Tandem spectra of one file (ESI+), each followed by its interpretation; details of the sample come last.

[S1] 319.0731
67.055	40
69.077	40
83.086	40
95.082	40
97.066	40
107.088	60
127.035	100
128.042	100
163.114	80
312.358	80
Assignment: Small ions: 107.088 C8H11+, 83.086 C6H11+, 67.055 C5H7+. Formula: undetermined. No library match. The spectrum may be mixed. Eluted at 104 s.

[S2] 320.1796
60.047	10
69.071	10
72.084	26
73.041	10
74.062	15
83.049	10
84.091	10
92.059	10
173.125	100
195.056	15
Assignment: Small ions: 73.041 C2H5N2O+, 69.071 C5H9+. Formula: undetermined. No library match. Eluted at 104 s.

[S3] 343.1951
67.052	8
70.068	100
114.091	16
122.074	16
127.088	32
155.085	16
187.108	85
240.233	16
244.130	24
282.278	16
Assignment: Formula: undetermined. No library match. Eluted at 104 s.

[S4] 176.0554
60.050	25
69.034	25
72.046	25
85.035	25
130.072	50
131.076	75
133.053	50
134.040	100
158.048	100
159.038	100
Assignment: Neutral losses: H2O to 158.048. Small ions: 72.046 C3H6NO+. Formula: undetermined. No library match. Eluted at 105 s.

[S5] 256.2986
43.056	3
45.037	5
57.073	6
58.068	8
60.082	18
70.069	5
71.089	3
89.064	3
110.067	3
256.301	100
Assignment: The ion is C17H38N+. Eluted at 105 s.

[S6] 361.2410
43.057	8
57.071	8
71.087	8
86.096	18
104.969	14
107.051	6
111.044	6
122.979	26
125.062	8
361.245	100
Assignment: Small ions: 125.062 C7H9O2+, 86.096 C5H12N+, 71.087 C5H11+, 57.071 C4H9+. Commonly read as 86.096 (leucine or isoleucine immonium), though other structures fit. Formula: undetermined. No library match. Eluted at 105 s.

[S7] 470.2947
70.068	13
72.081	10	C4H10N+
169.095	26
197.129	22
268.163	58	C8H22N5O5+
339.233	18
367.229	15	C19H31N2O5+
371.219	16	C18H31N2O6+
435.326	29
453.335	100
Assignment: Tentative composition C22H40N5O6+. Eluted at 105 s.

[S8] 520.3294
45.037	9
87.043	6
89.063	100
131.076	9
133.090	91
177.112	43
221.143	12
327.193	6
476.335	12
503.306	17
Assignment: Tentative composition C22H50NO12+. This scan alone may not settle the call. Eluted at 105 s.

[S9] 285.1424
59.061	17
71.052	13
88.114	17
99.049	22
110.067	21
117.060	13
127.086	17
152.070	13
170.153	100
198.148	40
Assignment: Small ions: 88.114 C5H14N+, 59.061 C2H7N2+. Formula: undetermined. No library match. The spectrum may be mixed. Eluted at 107 s.

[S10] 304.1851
69.073	13
74.064	32
84.048	26
86.097	19	C5H12N+
114.094	19
116.074	19
126.093	100	C7H12NO+
143.120	32	C7H15N2O+
144.104	26	C7H14NO2+
203.146	26
Assignment: Tentative composition C13H26N3O5+. The call may need more than this one scan. Eluted at 107 s.

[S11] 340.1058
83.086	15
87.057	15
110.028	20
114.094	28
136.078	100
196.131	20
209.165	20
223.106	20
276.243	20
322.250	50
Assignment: Small ions: 87.057 C3H7N2O+, 83.086 C6H11+. Formula: undetermined. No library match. Eluted at 107 s.

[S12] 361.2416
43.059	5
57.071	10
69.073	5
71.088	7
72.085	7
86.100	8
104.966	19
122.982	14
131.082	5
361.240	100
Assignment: Small ions: 57.071 C4H9+. Formula: undetermined. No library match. Eluted at 107 s.

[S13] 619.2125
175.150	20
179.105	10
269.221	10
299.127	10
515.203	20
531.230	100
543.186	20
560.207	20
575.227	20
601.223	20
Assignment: Neutral losses: CO2 to 575.227. Formula candidates: C22H39N2O18+ (74% of fragment height). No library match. Eluted at 107 s.

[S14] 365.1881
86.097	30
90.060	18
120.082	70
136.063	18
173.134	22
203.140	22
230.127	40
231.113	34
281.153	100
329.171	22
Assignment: Neutral losses: 2 H2O to 329.171, C6H10O5 to 203.140. Small ions: 120.082 C8H10N+, 86.097 C5H12N+. Commonly read as 120.082 (phenylalanine immonium), 86.097 (leucine or isoleucine immonium), though other structures fit. Formula: undetermined. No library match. Eluted at 108 s.

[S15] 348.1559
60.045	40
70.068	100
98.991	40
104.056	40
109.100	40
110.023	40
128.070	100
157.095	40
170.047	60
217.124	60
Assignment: Small ions: 60.045 C2H6NO+. Formula: undetermined. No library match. Eluted at 109 s.

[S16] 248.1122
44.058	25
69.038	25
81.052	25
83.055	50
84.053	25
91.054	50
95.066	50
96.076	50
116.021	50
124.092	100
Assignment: Formula: undetermined. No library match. Eluted at 109 s.

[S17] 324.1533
59.050	15	C3H7O+
83.063	41
84.046	32	C4H6NO+
110.065	21
119.051	15	C8H7O+
136.078	100	C8H10NO+
137.053	21
144.065	50	C6H10NO3+
180.135	33
306.145	21	C15H20N3O4+
Assignment: Tentative composition C15H22N3O5+. The call may need more than this one scan. Eluted at 111 s.

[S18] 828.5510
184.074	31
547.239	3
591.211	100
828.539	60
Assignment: Tentative composition C48H79NO8P+. Much of the strong signal is not assigned to this ion. Eluted at 111 s.

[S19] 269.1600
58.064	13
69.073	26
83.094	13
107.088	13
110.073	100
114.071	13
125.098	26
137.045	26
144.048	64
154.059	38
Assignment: Small ions: 107.088 C8H11+. Formula: undetermined. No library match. Eluted at 112 s.

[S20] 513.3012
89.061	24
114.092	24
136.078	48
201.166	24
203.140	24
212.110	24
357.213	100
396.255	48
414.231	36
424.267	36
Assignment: Small ions: 89.061 C4H9O2+. Commonly read as 89.061 (polyethylene glycol unit), though other structures fit. Formula: undetermined. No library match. Eluted at 112 s.

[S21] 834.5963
184.074	40	C5H15NO4P+
830.554	7
832.005	1
834.585	100
Assignment: Ion C48H85NO8P+, likely [M+H]+ of C48H84NO8P; structure open. Class: Glycerophospholipids. Eluted at 112 s.

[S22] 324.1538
83.064	14
84.047	37
110.066	26
136.075	93
144.067	100	C6H10NO3+
147.049	14
161.094	29	C6H13N2O3+
179.073	14	C10H11O3+
180.147	17
247.105	17
Assignment: Tentative composition C15H22N3O5+. The call may need more than this one scan. Eluted at 112 s.
Possible structures for C15H21N3O5 [M+H]+ (probability): Ala-Ser-Phe, CC(N)C(=O)NC(CO)C(=O)NC(Cc1ccccc1)C(=O)O (0.09); Ala-Phe-Ser, CC(N)C(=O)NC(Cc1ccccc1)C(=O)NC(CO)C(=O)O (0.03); not listed (0.88)

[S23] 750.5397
91.055	6	C7H7+
109.102	6	C8H13+
117.068	6
359.255	100
361.272	13
392.287	59
482.260	10
597.185	13
605.227	94
609.507	34	C37H70O4P+
Assignment: Tentative composition C43H77NO7P+. Class: Glycerophospholipids. Eluted at 112 s.

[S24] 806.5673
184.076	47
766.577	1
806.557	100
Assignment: Ion C46H81NO8P+, likely [M+H]+ of C46H80NO8P; structure open. Class: Glycerophospholipids. Eluted at 113 s.

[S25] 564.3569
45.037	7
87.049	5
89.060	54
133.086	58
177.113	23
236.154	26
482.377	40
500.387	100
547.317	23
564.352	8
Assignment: Tentative composition C24H54NO13+. Eluted at 113 s.

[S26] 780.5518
86.099	2
184.074	69	C5H15NO4P+
766.573	2
780.542	100
Assignment: Ion C44H79NO8P+, likely [M+H]+ of C44H78NO8P; structure open. Class: Glycerophospholipids. Eluted at 113 s.

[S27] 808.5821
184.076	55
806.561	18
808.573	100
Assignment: Tentative composition C46H81NO8P+. What was isolated is the M+2 isotope of that ion. Eluted at 113 s.

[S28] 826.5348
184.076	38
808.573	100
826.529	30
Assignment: The ion is C46H78NNaO8P+. This ion alone may not settle the call. Much of the strong signal is not assigned to this ion. Eluted at 113 s.

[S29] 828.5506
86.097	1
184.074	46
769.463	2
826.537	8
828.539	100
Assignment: Tentative composition C46H80NNaO8P+. Class: Glycerophospholipids. This ion alone may not settle the call. Eluted at 113 s.

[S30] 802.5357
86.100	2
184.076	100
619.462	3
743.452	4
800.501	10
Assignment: Tentative composition C44H78NNaO8P+. Class: Glycerophospholipids. This ion alone may not settle the call. Eluted at 114 s.

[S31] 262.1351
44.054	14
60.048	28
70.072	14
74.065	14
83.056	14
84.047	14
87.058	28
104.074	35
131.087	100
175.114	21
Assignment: Small ions: 131.087 C10H11+. Formula: undetermined. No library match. Eluted at 114 s.

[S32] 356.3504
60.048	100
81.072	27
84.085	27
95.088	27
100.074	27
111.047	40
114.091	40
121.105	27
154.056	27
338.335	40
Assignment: Tentative composition C22H46NO2+. The call may need more than this one scan. Much of the strong signal is not assigned to this ion. Eluted at 114 s.

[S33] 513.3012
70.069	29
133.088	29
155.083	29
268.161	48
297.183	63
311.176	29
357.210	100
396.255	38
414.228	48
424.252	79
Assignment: Formula: undetermined. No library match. Eluted at 114 s.

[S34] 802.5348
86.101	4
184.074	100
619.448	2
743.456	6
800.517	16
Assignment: Tentative composition C44H78NNaO8P+. Class: Glycerophospholipids. This ion alone may not settle the call. Eluted at 115 s.

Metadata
Species: Haliotis discus hannai
MS platform: ABI Sciex 5600 TripleTOF
Acclimation: 30 °C for 62 days
Material: hepatopancreas
Method: positive ion mode, HILIC
Treatment: 31 °C acute heat for 3 hours
This injection: heat exposure: group H exposure to 31°C for 3hours; chromatography: HILIC; Acquity UPLC BEH Amide (100 x 2.1mm, 1.7µm)
Data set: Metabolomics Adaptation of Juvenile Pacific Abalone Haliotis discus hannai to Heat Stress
